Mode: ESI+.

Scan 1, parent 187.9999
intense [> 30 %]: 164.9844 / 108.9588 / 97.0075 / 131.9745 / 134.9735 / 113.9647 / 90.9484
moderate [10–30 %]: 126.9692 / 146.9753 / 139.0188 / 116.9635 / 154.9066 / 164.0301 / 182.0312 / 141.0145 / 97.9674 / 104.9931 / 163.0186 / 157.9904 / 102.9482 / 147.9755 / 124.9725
Precursor loses CH2O to 157.9904. It comes off at 131 s.

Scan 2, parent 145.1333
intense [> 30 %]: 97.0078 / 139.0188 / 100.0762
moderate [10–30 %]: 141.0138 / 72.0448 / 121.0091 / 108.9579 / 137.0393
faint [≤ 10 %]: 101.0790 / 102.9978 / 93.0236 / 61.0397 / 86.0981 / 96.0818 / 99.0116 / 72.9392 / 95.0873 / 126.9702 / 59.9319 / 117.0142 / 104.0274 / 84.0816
Precursor loses C2H7N to 100.0762. Tentative composition C7H17N2O+. The call may need more than this one scan. Some main peaks are unassigned, so the spectrum may be mixed. It comes off at 131 s.

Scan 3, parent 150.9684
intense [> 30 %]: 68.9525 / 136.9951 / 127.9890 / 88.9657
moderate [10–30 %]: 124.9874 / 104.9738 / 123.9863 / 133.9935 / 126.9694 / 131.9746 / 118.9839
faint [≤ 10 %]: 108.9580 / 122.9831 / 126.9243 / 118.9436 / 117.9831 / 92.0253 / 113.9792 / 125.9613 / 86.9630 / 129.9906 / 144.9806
Likely inorganic or metal-containing ion. (p = 0.65). It comes off at 133 s.

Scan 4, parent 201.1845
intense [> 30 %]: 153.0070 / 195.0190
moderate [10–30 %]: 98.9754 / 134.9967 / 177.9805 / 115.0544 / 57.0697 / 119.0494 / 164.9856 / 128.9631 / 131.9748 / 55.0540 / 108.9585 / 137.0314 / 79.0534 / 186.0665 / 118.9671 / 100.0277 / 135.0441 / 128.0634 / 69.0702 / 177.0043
Fragments with one fitting formula: 69.0702 C5H9+, 57.0697 C4H9+, 55.0540 C4H7+. It comes off at 134 s.

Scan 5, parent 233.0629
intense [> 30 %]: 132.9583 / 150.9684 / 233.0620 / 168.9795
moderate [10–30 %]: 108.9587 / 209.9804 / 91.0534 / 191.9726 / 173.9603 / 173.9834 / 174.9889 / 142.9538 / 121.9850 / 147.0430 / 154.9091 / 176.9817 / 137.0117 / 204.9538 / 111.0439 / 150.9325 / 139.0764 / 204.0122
No confident match or formula. It comes off at 134 s.

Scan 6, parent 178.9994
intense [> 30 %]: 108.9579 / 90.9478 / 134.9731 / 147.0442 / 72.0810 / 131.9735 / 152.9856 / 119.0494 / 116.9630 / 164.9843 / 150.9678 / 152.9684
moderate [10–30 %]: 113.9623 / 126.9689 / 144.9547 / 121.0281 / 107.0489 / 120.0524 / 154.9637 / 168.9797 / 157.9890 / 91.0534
Likely inorganic or metal-containing ion. (p = 0.65). It comes off at 134 s.

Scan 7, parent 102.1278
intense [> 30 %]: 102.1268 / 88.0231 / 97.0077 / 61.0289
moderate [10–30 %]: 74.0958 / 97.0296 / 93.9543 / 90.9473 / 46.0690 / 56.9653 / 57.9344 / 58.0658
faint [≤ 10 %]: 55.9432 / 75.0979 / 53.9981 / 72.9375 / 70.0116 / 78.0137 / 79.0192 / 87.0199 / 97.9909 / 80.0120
Precursor loses C2H4 to 74.0958. Tentative composition C6H16N+. Some main peaks are unassigned, so the spectrum may be mixed. It comes off at 136 s.

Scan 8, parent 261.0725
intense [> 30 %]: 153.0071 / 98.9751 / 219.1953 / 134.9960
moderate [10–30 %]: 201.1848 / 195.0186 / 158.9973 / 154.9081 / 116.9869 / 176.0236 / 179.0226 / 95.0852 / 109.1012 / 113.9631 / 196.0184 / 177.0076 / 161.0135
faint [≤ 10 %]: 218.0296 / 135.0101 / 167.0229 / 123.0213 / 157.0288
Fragments with one fitting formula: 109.1012 C8H13+, 95.0852 C7H11+. It comes off at 136 s.

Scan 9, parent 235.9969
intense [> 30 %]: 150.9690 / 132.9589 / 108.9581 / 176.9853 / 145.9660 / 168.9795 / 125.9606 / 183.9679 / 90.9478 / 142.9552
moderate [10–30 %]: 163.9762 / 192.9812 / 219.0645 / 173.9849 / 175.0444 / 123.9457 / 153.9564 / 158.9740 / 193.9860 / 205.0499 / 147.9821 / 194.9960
Likely inorganic or metal-containing ion. (p = 0.80). It comes off at 137 s.

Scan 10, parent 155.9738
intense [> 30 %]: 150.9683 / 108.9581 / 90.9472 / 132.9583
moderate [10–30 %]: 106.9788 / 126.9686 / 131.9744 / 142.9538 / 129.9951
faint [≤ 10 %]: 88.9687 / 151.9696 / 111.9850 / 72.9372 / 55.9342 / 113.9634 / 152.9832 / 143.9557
Likely inorganic or metal-containing ion. (p = 0.80). It comes off at 138 s.

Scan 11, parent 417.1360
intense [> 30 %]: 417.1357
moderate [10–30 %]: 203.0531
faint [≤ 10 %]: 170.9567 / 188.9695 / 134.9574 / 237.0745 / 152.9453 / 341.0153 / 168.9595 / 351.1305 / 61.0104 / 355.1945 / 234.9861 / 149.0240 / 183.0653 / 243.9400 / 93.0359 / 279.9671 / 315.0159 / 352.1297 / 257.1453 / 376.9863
Precursor loses C6H12O6 to 237.0745. It comes off at 139 s.

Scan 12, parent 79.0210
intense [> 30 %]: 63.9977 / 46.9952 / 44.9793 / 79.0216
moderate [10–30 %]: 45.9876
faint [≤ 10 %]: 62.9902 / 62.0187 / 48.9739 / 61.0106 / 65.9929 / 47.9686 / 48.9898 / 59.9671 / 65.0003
Precursor loses CH4O to 46.9952. Composition C2H7OS+; not identified further. (p = 0.93). It comes off at 140 s.

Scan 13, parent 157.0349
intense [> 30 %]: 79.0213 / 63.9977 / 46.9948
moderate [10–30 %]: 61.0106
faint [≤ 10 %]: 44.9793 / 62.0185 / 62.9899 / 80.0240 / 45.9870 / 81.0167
Tentative composition C4H13O2S2+. (p = 0.68). It comes off at 142 s.

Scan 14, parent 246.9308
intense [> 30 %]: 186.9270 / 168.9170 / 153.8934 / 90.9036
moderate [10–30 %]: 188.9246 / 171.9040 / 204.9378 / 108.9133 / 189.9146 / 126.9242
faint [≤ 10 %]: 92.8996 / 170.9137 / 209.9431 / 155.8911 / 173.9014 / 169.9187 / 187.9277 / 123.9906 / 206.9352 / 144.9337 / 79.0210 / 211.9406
Likely inorganic or metal-containing ion. (p = 0.80). It comes off at 143 s.

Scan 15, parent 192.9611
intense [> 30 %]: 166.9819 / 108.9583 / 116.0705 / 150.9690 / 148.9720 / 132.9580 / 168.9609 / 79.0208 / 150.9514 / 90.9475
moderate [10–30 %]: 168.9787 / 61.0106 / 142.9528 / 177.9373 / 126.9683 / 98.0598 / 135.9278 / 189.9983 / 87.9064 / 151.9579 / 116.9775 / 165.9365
Likely inorganic or metal-containing ion. (p = 0.80). It comes off at 148 s.

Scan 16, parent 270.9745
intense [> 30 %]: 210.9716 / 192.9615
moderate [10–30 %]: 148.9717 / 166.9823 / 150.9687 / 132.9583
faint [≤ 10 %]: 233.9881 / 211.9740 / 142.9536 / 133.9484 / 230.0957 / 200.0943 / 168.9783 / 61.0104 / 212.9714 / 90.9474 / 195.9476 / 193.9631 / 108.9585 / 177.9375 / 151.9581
Likely inorganic or metal-containing ion. (p = 0.80). It comes off at 152 s.

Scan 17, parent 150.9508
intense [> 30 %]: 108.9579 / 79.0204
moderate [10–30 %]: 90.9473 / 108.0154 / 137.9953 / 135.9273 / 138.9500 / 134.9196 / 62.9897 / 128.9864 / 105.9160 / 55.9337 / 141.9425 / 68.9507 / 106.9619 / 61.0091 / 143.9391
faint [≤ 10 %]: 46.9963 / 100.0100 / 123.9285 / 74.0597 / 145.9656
Likely inorganic or metal-containing ion. (p = 0.65). It comes off at 158 s.

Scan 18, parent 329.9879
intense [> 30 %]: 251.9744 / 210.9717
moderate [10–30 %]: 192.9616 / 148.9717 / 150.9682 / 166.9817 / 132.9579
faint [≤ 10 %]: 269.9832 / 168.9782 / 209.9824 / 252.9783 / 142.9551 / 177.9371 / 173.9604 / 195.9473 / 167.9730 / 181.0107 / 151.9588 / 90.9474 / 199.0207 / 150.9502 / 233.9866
Likely inorganic or metal-containing ion. (p = 0.80). It comes off at 158 s.

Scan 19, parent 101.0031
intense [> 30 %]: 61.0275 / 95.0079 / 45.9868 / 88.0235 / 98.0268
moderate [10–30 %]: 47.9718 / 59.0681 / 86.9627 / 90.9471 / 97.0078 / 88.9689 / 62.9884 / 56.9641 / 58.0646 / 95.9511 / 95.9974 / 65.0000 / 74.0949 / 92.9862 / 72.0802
Tentative composition C2H6NaOS+. Another ion of the same compound would help confirm this. Some main peaks are unassigned, so the spectrum may be mixed. It comes off at 162 s.

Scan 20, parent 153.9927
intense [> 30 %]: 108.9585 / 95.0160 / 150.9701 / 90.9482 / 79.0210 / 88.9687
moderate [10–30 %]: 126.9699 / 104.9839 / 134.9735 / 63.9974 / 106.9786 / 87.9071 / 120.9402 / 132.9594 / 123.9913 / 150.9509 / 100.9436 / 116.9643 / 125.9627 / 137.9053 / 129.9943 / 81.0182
Likely inorganic or metal-containing ion. (p = 0.65). It comes off at 162 s.

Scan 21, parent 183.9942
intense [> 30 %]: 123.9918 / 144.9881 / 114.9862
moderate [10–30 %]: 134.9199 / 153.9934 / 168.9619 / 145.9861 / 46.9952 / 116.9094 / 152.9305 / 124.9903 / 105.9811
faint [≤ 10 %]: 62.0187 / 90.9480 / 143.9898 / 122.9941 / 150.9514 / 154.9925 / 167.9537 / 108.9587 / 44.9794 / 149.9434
Likely inorganic or metal-containing ion. (p = 0.80). It comes off at 164 s.

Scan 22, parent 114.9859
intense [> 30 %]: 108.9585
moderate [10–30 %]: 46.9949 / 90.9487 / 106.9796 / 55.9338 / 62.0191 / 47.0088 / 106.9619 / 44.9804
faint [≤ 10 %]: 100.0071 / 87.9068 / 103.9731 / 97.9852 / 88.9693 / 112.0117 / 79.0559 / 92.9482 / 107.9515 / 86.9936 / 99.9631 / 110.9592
Likely inorganic or metal-containing ion. (p = 0.80). It comes off at 167 s.

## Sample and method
Organism or sample type: Stereospermum acuminatissimum
Study design: Dereplication of iridoid-type compounds in an extract of Stereospermum acuminatissimum using GNPS molecular networking.
Study: extraction of irridoids from stereospermum genus.
Keywords: iridoids
